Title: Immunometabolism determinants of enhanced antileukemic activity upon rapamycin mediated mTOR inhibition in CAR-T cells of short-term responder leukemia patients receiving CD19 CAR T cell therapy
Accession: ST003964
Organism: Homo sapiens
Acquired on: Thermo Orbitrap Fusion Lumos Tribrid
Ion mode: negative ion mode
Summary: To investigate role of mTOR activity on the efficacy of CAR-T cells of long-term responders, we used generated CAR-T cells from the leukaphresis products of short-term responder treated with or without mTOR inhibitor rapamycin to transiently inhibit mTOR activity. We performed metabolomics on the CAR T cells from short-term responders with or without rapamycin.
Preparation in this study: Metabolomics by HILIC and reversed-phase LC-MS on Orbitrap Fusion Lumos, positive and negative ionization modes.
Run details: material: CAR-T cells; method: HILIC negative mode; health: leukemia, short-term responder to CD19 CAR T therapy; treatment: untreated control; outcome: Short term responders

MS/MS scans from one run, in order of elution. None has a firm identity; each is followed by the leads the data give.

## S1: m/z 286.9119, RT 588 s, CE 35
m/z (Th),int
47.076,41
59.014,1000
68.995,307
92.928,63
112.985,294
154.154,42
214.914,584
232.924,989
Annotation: Reads as inorganic or metal-containing ion.

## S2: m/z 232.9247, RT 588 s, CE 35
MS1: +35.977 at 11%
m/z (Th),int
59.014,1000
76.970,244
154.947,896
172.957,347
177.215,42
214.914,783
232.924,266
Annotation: Reads as inorganic or metal-containing ion.

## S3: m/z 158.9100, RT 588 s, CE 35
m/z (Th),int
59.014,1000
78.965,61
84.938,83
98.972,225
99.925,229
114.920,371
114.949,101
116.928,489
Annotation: Reads as inorganic or metal-containing ion. The spectrum may be mixed.

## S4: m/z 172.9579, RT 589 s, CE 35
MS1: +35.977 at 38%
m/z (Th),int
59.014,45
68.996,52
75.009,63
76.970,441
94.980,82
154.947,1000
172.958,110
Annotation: Reads as inorganic or metal-containing ion.

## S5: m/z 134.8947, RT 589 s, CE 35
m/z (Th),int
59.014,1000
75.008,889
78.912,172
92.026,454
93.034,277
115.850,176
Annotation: Unassigned. The spectrum may be mixed.

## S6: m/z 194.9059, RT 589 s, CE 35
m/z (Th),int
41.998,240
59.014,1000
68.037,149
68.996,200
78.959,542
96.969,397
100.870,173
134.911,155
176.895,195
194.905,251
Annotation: Neutral losses: H2O to 176.895.

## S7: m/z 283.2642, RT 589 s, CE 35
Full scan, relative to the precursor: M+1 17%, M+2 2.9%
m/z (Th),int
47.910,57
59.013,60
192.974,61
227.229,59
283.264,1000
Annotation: Ion C18H35O2-, likely [M-H]- of C18H36O2; structure open.

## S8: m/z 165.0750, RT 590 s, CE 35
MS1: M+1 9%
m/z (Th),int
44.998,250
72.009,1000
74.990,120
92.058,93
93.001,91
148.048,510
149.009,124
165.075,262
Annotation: Likely Phenylalanine, NC(Cc1ccccc1)C(=O)O (C9H11NO2, [M-H]-). Class: Carboxylic acids and derivatives. What was isolated is the M+1 isotope of that ion.

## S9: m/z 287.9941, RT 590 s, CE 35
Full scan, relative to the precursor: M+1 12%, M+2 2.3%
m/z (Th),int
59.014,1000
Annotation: Low-mass fragments fit 59.014 C2H3O2-. Tentative formulas, best first: C8H8N3O5P2- 0.14.

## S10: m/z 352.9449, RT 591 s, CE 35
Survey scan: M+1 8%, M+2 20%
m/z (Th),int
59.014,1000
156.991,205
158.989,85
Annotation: Probably not a sample metabolite as such: salt cluster ion, C6H12O10PK2-.

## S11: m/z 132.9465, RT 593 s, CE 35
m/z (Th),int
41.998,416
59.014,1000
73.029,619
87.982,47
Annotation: Not annotated.

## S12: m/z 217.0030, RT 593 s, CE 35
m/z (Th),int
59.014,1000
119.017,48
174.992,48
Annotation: Low-mass fragments fit 59.014 C2H3O2-. Tentative formulas, best first: C4H11O6P2- 0.29.

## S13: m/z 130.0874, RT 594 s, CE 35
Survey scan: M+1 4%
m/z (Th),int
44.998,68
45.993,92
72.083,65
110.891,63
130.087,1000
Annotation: Ion C6H12NO2-, likely [M-H]- of C6H13NO2; structure open.
Possible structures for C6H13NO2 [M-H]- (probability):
Leucine, CC(C)CC(N)C(=O)O: 37%
Isoleucine, CCC(C)C(N)C(=O)O: 8%
2-hydroxy-N-(2-methylpropyl)acetamide, CC(C)CNC(=O)CO: 4%
not listed: 51%
Annotated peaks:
m/z 44.998 CHO2- loss of C5H11N
m/z 130.087 C6H12NO2- precursor

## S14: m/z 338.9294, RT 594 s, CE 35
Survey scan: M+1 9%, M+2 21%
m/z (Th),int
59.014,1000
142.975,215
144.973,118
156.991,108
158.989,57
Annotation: Probably not a sample metabolite as such: salt cluster ion, C5H10O10PK2-.

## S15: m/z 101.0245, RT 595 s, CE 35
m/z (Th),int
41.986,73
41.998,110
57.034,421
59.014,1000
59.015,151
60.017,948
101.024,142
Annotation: The ion is C4H5O3-. A better scan would help confirm this.
Annotated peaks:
m/z 57.034 C3H5O- loss of CO2
m/z 59.014 C2H3O2- loss of C2H2O
m/z 101.024 C4H5O3- precursor
